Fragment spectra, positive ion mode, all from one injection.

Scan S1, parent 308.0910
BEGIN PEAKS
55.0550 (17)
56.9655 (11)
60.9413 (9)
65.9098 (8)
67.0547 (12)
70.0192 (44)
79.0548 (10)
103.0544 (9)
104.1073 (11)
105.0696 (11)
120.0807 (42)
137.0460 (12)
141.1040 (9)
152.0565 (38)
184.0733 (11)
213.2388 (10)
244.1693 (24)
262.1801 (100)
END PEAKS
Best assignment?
Best ion formula, uncertain: C17H11N5Na+. This scan alone may not settle the call. Retention 3.5 min.

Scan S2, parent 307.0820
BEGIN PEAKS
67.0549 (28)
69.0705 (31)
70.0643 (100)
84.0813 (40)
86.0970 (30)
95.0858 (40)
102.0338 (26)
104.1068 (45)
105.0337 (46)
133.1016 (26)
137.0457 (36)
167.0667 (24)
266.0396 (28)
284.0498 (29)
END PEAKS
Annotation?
Low-mass fragments fit 133.1016 C10H13+, 104.1068 C5H14NO+, 95.0858 C7H11+, 86.0970 C5H12N+, 84.0813 C5H10N+, 70.0643 C4H8N+, 69.0705 C5H9+, 67.0549 C5H7+. Retention 3.5 min.

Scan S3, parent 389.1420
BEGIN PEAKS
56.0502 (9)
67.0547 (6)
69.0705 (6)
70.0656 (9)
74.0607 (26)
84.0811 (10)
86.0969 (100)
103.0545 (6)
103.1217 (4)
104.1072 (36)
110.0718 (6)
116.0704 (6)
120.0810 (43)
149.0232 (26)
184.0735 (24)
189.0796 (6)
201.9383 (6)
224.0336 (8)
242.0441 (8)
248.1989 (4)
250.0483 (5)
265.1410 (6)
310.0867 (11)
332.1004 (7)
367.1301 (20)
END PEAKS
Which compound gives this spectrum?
Low-mass fragments fit 120.0810 C8H10N+, 116.0704 C5H10NO2+, 104.1072 C5H14NO+, 86.0969 C5H12N+, 84.0811 C5H10N+, 74.0607 C3H8NO+, 70.0656 C4H8N+, 56.0502 C3H6N+. Retention 3.5 min.

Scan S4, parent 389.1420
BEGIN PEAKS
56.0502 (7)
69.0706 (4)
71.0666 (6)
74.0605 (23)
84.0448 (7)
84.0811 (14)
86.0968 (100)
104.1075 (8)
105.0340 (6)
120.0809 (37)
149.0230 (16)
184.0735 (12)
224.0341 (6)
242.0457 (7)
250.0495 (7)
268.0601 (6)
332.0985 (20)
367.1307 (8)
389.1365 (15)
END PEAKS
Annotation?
Low-mass fragments fit 120.0809 C8H10N+, 104.1075 C5H14NO+, 86.0968 C5H12N+, 84.0811 C5H10N+, 84.0448 C4H6NO+, 74.0605 C3H8NO+, 56.0502 C3H6N+. Retention 3.5 min.

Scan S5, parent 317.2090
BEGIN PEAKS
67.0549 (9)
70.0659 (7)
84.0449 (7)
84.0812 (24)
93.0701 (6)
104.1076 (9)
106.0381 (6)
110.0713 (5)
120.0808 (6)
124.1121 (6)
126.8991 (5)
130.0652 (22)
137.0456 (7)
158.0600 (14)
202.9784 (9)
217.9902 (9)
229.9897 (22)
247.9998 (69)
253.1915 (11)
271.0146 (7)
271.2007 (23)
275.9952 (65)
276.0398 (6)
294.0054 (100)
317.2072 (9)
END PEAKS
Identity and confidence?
Low-mass fragments fit 104.1076 C5H14NO+, 93.0701 C7H9+, 84.0812 C5H10N+, 84.0449 C4H6NO+, 70.0659 C4H8N+, 67.0549 C5H7+. Retention 3.5 min.

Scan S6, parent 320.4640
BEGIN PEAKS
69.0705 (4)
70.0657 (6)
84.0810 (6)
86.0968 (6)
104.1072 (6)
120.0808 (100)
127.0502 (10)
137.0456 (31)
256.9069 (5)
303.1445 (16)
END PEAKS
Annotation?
Low-mass fragments fit 104.1072 C5H14NO+, 86.0968 C5H12N+, 84.0810 C5H10N+, 70.0657 C4H8N+. Retention 3.5 min.

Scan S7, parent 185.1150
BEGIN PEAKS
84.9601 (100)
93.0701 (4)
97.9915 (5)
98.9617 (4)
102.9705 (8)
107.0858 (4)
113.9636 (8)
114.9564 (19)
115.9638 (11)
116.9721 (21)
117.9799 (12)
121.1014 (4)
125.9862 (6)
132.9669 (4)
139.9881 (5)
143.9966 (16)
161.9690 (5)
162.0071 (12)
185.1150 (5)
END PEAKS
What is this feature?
Reads as inorganic or metal-containing ion. This scan alone may not settle the call. Confidence 0.78. Retention 3.5 min.

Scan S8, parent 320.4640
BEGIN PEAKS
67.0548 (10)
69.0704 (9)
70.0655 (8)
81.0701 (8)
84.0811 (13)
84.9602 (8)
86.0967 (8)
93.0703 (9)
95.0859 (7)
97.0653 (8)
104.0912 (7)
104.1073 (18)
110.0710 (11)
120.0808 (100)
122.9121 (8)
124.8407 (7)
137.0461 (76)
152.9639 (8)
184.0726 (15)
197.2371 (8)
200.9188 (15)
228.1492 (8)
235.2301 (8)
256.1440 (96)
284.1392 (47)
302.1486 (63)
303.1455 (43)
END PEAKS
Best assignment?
Low-mass fragments fit 104.1073 C5H14NO+, 93.0703 C7H9+, 86.0967 C5H12N+, 84.0811 C5H10N+, 81.0701 C6H9+, 70.0655 C4H8N+, 69.0704 C5H9+, 67.0548 C5H7+. Retention 3.4 min.

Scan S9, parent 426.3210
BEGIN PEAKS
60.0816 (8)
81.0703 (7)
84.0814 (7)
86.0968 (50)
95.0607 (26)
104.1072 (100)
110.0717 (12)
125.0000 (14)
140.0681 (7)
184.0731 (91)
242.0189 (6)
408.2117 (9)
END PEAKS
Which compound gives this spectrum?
Low-mass fragments fit 104.1072 C5H14NO+, 95.0607 C5H7N2+, 86.0968 C5H12N+, 84.0814 C5H10N+, 81.0703 C6H9+, 60.0816 C3H10N+. Retention 3.5 min.

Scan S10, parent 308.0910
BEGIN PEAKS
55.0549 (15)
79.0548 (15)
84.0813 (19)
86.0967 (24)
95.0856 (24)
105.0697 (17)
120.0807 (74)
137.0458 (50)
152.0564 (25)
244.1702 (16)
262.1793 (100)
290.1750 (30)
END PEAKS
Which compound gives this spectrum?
Best ion formula, uncertain: C17H11N5Na+. This scan alone may not settle the call. Retention 3.5 min.

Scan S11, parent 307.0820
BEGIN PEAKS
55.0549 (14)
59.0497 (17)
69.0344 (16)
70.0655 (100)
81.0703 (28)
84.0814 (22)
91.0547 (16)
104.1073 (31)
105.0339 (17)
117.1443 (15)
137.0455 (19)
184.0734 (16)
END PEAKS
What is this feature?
Best ion formula, uncertain: C16H11N4O3+. The call may need more than this one scan. Retention 3.5 min.

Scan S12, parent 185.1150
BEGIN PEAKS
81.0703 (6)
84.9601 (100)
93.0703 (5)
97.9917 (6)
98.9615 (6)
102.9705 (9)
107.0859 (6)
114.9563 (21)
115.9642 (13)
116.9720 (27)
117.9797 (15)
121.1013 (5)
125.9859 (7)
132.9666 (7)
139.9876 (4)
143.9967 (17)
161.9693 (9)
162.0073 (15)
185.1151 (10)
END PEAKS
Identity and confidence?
Reads as inorganic or metal-containing ion. Confidence 0.80. Retention 3.5 min.

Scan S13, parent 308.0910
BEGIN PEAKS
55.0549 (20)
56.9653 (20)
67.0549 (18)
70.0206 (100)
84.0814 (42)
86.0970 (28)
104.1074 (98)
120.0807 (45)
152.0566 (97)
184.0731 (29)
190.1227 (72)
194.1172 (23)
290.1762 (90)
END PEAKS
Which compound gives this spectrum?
Best ion formula, uncertain: C17H11N5Na+. This scan alone may not settle the call. Retention 3.5 min.

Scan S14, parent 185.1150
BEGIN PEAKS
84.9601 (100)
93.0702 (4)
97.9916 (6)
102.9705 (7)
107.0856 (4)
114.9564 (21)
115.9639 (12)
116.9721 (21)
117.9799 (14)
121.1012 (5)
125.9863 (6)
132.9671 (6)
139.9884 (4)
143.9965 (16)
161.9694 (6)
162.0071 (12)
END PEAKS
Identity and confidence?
Reads as inorganic or metal-containing ion. This scan alone may not settle the call. Confidence 0.78. Retention 3.5 min.

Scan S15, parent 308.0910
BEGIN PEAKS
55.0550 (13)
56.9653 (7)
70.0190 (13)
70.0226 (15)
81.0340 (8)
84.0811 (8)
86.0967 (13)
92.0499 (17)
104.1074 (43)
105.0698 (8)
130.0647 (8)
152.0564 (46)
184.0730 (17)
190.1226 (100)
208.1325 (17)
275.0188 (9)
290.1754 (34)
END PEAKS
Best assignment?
Best ion formula, uncertain: C17H11N5Na+. This scan alone may not settle the call. Retention 3.4 min.

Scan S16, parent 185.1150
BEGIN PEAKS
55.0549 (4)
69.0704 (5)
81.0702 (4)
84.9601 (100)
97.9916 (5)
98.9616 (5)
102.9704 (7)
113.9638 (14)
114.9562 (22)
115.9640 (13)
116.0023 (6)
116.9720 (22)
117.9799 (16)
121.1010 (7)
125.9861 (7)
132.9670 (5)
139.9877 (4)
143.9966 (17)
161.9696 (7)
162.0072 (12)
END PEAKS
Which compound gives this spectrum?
Reads as inorganic or metal-containing ion. This scan alone may not settle the call. Confidence 0.78. Retention 3.5 min.

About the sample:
Acquired on: Q Exactive
Preparation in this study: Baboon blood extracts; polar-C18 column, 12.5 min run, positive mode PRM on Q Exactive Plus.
Sample: run type: pooled QC; method: polar-C18, positive PRM, Q Exactive Plus
Data set: Massive UTEP BB Pos PRM 04192019
Accession: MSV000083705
